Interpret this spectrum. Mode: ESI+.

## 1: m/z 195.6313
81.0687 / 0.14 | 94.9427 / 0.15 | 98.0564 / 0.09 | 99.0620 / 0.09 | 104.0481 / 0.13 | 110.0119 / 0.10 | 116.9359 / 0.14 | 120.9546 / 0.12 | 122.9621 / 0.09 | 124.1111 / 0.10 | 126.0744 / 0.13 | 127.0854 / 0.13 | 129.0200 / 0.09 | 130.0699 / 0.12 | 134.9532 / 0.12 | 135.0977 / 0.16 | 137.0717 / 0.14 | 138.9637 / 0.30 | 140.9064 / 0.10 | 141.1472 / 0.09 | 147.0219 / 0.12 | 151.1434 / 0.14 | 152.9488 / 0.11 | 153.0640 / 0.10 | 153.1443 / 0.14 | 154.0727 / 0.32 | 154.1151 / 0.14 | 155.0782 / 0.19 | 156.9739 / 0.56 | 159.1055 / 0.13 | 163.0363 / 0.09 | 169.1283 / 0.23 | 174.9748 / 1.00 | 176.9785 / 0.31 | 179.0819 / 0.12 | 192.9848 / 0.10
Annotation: No confident formula. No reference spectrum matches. RT = 49 s

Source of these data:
Mass spectrometer: maXis
Sample metadata: run type: blank; method: C18 reversed phase, positive mode, maXis Impact
Study: Metabolome vs Metagenome Project
Tags: Bacteria, ISS
